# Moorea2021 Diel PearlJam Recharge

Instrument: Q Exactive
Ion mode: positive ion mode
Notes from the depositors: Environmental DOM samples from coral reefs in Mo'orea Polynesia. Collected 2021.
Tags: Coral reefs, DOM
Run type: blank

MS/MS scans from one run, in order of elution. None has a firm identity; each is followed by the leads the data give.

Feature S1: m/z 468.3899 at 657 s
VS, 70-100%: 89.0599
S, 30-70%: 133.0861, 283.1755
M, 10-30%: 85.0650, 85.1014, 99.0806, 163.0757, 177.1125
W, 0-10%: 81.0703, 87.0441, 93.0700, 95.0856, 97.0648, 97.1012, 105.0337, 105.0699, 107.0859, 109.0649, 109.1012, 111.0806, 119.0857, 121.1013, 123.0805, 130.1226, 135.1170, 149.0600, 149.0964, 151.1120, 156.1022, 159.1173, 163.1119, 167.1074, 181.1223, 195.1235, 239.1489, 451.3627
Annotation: Likely formula C24H50O7 ([M+NH4]+, ion C24H54NO7+). Estimated probability 0.79.
Ranked candidates for C24H50O7 [M+NH4]+: Hexaethylene glycol monododecyl ether, CCCCCCCCCCCCOCCOCCOCCOCCOCCOCCO 0.38; CCCCCCCCCCC(C)OCCOCCOCCOCCOCCOCCO (in silico) 0.05; other 0.57
Assigned peaks: 81.0703: C6H9+; 85.0650: C5H9O+; 85.1014: C6H13+; 93.0700: C7H9+; 95.0856: C7H11+; 99.0806: C6H11O+; 107.0859: C8H11+; 109.1012: C8H13+; 135.1170: C10H15+; 149.0600: C9H9O2+; 156.1022: C8H14NO2+; 163.0757: C10H11O2+; 163.1119: C11H15O+; 181.1223: C11H17O2+; 195.1235: C8H19O5+; 283.1755: C12H27O7+; 451.3627: C24H51O7+

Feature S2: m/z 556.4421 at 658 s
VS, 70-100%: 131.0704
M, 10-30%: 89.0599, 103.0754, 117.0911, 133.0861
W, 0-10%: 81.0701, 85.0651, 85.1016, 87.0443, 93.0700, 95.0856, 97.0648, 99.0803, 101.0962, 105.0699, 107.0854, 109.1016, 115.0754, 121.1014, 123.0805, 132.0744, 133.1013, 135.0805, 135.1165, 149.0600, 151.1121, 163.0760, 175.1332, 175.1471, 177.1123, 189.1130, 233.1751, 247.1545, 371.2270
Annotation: Tentatively Octaethylene glycol monododecyl ether, CCCCCCCCCCCCOCCOCCOCCOCCOCCOCCOCCOCCO or a related isomer (C28H58O9, [M+NH4]+). Estimated probability 0.65.
Ranked candidates for C28H58O9 [M+NH4]+: Octaethylene glycol monododecyl ether, CCCCCCCCCCCCOCCOCCOCCOCCOCCOCCOCCOCCO 0.65; CCCCCCCCCCOCC(C)OCC(C)OCCOCCOCCOCCOCCOCCO 0.12; other 0.23
Assigned peaks: 89.0599: C4H9O2+; 103.0754: C5H11O2+; 115.0754: C6H11O2+; 117.0911: C6H13O2+; 131.0704: C6H11O3+; 133.0861: C6H13O3+; 149.0600: C9H9O2+; 175.1332: C9H19O3+; 177.1123: C8H17O4+; 189.1130: C9H17O4+; 233.1751: C12H25O4+

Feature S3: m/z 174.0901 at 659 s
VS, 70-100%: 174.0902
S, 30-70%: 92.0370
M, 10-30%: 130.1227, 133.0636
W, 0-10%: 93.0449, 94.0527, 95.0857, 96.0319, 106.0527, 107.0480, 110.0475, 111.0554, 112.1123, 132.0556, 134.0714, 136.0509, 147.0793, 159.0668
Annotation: Mass differences fit HCN to 147.0793. By mass alone: 134.0714 C7H8N3+, 132.0556 C7H6N3+. Formula: undetermined. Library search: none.

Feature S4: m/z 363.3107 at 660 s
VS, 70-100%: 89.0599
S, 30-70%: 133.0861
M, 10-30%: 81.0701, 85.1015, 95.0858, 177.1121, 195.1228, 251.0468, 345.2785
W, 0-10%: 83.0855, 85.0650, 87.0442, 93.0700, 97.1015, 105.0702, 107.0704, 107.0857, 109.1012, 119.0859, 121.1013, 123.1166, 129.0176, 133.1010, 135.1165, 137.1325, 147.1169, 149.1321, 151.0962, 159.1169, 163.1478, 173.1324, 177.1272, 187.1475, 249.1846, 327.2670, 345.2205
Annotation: Tentatively 3,6,9,12-Tetraoxatetracosan-1-ol, CCCCCCCCCCCCOCCOCCOCCOCCO or a related isomer (C20H42O5, [M+H]+). Estimated probability 0.56.
Ranked candidates for C20H42O5 [M+H]+: 3,6,9,12-Tetraoxatetracosan-1-ol, CCCCCCCCCCCCOCCOCCOCCOCCO 0.29; 2-[2-[2-[2-(3-methylundecoxy)ethoxy]ethoxy]ethoxy]ethanol, CCCCCCCCC(C)CCOCCOCCOCCOCCO 0.03; other 0.68
Assigned peaks: 81.0701: C6H9+; 83.0855: C6H11+; 85.0650: C5H9O+; 85.1015: C6H13+; 93.0700: C7H9+; 95.0858: C7H11+; 97.1015: C7H13+; 105.0702: C8H9+; 107.0704: C4H11O3+; 107.0857: C8H11+; 109.1012: C8H13+; 119.0859: C9H11+; 121.1013: C9H13+; 123.1166: C9H15+; 133.1010: C10H13+; 135.1165: C10H15+; 137.1325: C10H17+; 147.1169: C11H15+; 151.0962: C6H15O4+; 159.1169: C12H15+; 163.1478: C12H19+; 173.1324: C13H17+; 195.1228: C8H19O5+

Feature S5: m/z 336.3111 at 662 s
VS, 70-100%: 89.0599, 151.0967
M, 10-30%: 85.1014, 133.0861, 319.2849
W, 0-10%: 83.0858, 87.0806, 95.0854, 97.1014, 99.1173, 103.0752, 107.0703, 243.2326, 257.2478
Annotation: [M+NH4]+ of C18H38O4; probably Triethylene Glycol Monododecyl Ether, CCCCCCCCCCCCOCCOCCOCCO or a near isomer. Estimated probability 0.72.
Ranked candidates for C18H38O4 [M+NH4]+: Triethylene Glycol Monododecyl Ether, CCCCCCCCCCCCOCCOCCOCCO 0.72; 2-[2-[2-(10-methylundecoxy)ethoxy]ethoxy]ethanol, CC(C)CCCCCCCCCOCCOCCOCCO 0.06; 2-[2-[2-(3-methylundecoxy)ethoxy]ethoxy]ethanol, CCCCCCCCC(C)CCOCCOCCOCCO 0.05; 2-[2-[2-(9-methylundecoxy)ethoxy]ethoxy]ethanol, CCC(C)CCCCCCCCOCCOCCOCCO 0.04; 2-[2-[2-(5-methylundecoxy)ethoxy]ethoxy]ethanol, CCCCCCC(C)CCCCOCCOCCOCCO 0.03; other 0.10
Assigned peaks: 85.1014: C6H13+; 107.0703: C4H11O3+; 151.0967: C6H15O4+; 319.2849: C18H39O4+

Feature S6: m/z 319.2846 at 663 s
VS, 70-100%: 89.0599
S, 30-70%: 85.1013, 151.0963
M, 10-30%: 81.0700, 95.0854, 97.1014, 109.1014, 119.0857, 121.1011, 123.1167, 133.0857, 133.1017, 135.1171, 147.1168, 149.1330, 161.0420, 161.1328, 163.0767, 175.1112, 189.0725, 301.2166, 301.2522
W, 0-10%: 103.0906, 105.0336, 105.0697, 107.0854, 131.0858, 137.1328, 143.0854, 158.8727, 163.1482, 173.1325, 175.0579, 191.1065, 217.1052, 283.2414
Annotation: Likely formula C18H38O4 ([M+H]+, ion C18H39O4+). Estimated probability 0.75.
Ranked candidates for C18H38O4 [M+H]+: Triethylene Glycol Monododecyl Ether, CCCCCCCCCCCCOCCOCCOCCO 0.10; other 0.90
Assigned peaks: 81.0700: C6H9+; 85.1013: C6H13+; 95.0854: C7H11+; 97.1014: C7H13+; 105.0697: C8H9+; 107.0854: C8H11+; 109.1014: C8H13+; 119.0857: C9H11+; 121.1011: C9H13+; 123.1167: C9H15+; 133.1017: C10H13+; 135.1171: C10H15+; 137.1328: C10H17+; 147.1168: C11H15+; 149.1330: C11H17+; 151.0963: C6H15O4+; 161.1328: C12H17+; 163.1482: C12H19+

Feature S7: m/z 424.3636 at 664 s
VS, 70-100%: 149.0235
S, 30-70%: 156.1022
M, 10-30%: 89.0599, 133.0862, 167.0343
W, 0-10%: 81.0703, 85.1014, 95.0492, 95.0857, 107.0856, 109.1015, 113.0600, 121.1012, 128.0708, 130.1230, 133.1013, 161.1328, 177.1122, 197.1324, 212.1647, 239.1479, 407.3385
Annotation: The ion is C22H50NO6+.

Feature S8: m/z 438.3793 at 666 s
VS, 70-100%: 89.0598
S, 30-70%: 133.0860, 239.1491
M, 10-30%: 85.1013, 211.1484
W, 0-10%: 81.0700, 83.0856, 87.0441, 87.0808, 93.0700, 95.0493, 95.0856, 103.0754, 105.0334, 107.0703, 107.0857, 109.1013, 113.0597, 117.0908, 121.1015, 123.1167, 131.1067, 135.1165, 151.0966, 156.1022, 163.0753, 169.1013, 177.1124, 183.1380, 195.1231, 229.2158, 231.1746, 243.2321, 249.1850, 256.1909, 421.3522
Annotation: Likely formula C23H48O6 ([M+NH4]+, ion C23H52NO6+). Estimated probability 0.84.
Ranked candidates for C23H48O6 [M+NH4]+: 2-[2-[2-[2-(2-tridecoxyethoxy)ethoxy]ethoxy]ethoxy]ethanol, CCCCCCCCCCCCCOCCOCCOCCOCCOCCO 0.13; CCCCCCCCCCCC(C)OCCOCCOCCOCCOCCO (in silico) 0.08; CCCCCCCC(CCCCC)OCCOCCOCCOCCOCCO 0.03; other 0.76
Assigned peaks: 83.0856: C6H11+; 85.1013: C6H13+; 87.0808: C5H11O+; 103.0754: C5H11O2+; 195.1231: C8H19O5+; 239.1491: C10H23O6+; 421.3522: C23H49O6+

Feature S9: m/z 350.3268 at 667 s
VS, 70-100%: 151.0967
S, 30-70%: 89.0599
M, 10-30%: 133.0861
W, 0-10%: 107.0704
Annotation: Tentatively 2-[2-(2-tridecoxyethoxy)ethoxy]ethanol, CCCCCCCCCCCCCOCCOCCOCCO or a related isomer (C19H40O4, [M+NH4]+). Likely class: Organooxygen compounds. Estimated probability 0.50.
Ranked candidates for C19H40O4 [M+NH4]+: 2-[2-(2-tridecoxyethoxy)ethoxy]ethanol, CCCCCCCCCCCCCOCCOCCOCCO 0.50; 2-[2-(2-tridecan-2-yloxyethoxy)ethoxy]ethanol, CCCCCCCCCCCC(C)OCCOCCOCCO 0.09; other 0.41
Assigned peaks: 151.0967: C6H15O4+

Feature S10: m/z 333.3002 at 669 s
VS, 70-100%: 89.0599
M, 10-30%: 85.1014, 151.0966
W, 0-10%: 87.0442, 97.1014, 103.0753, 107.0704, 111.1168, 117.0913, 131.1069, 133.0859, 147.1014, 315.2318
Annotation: Tentatively 2-[2-(2-tridecoxyethoxy)ethoxy]ethanol, CCCCCCCCCCCCCOCCOCCOCCO or a related isomer (C19H40O4, [M+H]+). Estimated probability 0.60.
Ranked candidates for C19H40O4 [M+H]+: 2-[2-(2-tridecoxyethoxy)ethoxy]ethanol, CCCCCCCCCCCCCOCCOCCOCCO 0.60; 2-[2-[2-(11-methyldodecoxy)ethoxy]ethoxy]ethanol, CC(C)CCCCCCCCCCOCCOCCOCCO 0.04; other 0.36
Assigned peaks: 85.1014: C6H13+; 87.0442: C4H7O2+; 97.1014: C7H13+; 107.0704: C4H11O3+; 131.1069: C7H15O2+; 151.0966: C6H15O4+

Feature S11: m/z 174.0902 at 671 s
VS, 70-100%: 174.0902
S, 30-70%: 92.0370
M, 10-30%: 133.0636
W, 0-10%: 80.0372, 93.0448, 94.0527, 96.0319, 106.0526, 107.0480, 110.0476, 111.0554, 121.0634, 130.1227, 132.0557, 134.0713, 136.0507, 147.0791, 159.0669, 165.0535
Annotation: Mass differences fit HCN to 147.0791. By mass alone: 134.0713 C7H8N3+, 132.0557 C7H6N3+. Formula: undetermined. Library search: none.

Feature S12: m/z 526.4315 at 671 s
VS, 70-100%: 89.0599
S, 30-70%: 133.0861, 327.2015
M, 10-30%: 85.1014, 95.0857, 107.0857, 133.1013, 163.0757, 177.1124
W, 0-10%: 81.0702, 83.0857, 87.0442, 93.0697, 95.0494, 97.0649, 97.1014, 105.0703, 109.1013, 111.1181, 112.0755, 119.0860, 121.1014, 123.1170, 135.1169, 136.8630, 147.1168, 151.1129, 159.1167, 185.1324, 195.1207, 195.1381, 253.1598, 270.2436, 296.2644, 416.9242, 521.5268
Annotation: Likely formula C27H56O8 ([M+NH4]+, ion C27H60NO8+). Estimated probability 0.89.
Ranked candidates for C27H56O8 [M+NH4]+: CCCCCCCCCCCCCOCCOCCOCCOCCOCCOCCOCCO 0.19; CCCCCCCCCCCC(C)OCCOCCOCCOCCOCCOCCOCCO (in silico) 0.10; other 0.71
Assigned peaks: 81.0702: C6H9+; 83.0857: C6H11+; 85.1014: C6H13+; 93.0697: C7H9+; 95.0494: C6H7O+; 95.0857: C7H11+; 97.0649: C6H9O+; 97.1014: C7H13+; 105.0703: C8H9+; 107.0857: C8H11+; 109.1013: C8H13+; 119.0860: C9H11+; 121.1014: C9H13+; 123.1170: C9H15+; 133.1013: C10H13+; 135.1169: C10H15+; 147.1168: C11H15+; 151.1129: C10H15O+; 159.1167: C12H15+; 163.0757: C10H11O2+; 185.1324: C14H17+; 195.1381: C12H19O2+; 270.2436: C16H32NO2+; 327.2015: C14H31O8+

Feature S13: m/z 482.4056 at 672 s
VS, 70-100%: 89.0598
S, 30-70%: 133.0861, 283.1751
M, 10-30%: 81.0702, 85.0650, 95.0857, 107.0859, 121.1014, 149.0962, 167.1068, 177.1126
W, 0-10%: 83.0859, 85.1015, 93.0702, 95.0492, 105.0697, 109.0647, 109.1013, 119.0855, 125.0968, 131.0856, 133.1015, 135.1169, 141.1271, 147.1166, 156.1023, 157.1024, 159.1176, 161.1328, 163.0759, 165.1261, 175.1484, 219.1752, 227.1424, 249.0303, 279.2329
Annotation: Likely formula C25H52O7 ([M+NH4]+, ion C25H56NO7+). This scan alone may not settle the call. Estimated probability 0.93.
Ranked candidates for C25H52O7 [M+NH4]+: CCCCCCCCCCCCCOCCOCCOCCOCCOCCOCCO 0.30; CC(C)CCCCCCCCCCOCCOCCOCCOCCOCCOCCO 0.11; other 0.59
Assigned peaks: 81.0702: C6H9+; 83.0859: C6H11+; 85.0650: C5H9O+; 85.1015: C6H13+; 93.0702: C7H9+; 95.0492: C6H7O+; 95.0857: C7H11+; 105.0697: C8H9+; 107.0859: C8H11+; 109.0647: C7H9O+; 109.1013: C8H13+; 119.0855: C9H11+; 121.1014: C9H13+; 125.0968: C8H13O+; 131.0856: C10H11+; 133.1015: C10H13+; 135.1169: C10H15+; 141.1271: C9H17O+; 147.1166: C11H15+; 149.0962: C10H13O+; 156.1023: C8H14NO2+; 159.1176: C12H15+; 161.1328: C12H17+; 163.0759: C10H11O2+; 167.1068: C10H15O2+; 175.1484: C13H19+; 219.1752: C15H23O+; 283.1751: C12H27O7+

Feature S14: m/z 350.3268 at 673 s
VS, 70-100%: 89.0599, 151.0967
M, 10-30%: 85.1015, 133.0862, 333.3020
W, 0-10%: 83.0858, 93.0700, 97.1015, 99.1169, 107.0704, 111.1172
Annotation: Tentatively 2-[2-(2-tridecoxyethoxy)ethoxy]ethanol, CCCCCCCCCCCCCOCCOCCOCCO or a related isomer (C19H40O4, [M+NH4]+). Estimated probability 0.55.
Ranked candidates for C19H40O4 [M+NH4]+: 2-[2-(2-tridecoxyethoxy)ethoxy]ethanol, CCCCCCCCCCCCCOCCOCCOCCO 0.55; 2-[2-[2-(11-methyldodecoxy)ethoxy]ethoxy]ethanol, CC(C)CCCCCCCCCCOCCOCCOCCO 0.07; other 0.38
Assigned peaks: 85.1015: C6H13+; 107.0704: C4H11O3+; 151.0967: C6H15O4+

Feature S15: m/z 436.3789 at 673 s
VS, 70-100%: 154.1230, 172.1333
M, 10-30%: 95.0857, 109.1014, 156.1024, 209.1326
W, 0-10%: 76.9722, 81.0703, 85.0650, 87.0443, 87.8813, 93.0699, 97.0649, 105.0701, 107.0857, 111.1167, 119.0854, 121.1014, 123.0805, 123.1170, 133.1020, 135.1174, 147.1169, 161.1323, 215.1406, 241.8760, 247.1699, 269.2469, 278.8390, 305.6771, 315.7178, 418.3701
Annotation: Likely formula C27H49NO3 ([M+H]+, ion C27H50NO3+). This scan alone may not settle the call. Estimated probability 0.85.
Assigned peaks: 81.0703: C6H9+; 87.0443: C4H7O2+; 93.0699: C7H9+; 95.0857: C7H11+; 97.0649: C6H9O+; 105.0701: C8H9+; 107.0857: C8H11+; 109.1014: C8H13+; 111.1167: C8H15+; 121.1014: C9H13+; 123.0805: C8H11O+; 123.1170: C9H15+; 133.1020: C10H13+; 135.1174: C10H15+; 147.1169: C11H15+; 154.1230: C9H16NO+; 156.1024: C8H14NO2+; 161.1323: C12H17+; 172.1333: C9H18NO2+; 209.1326: C16H17+; 269.2469: C17H33O2+
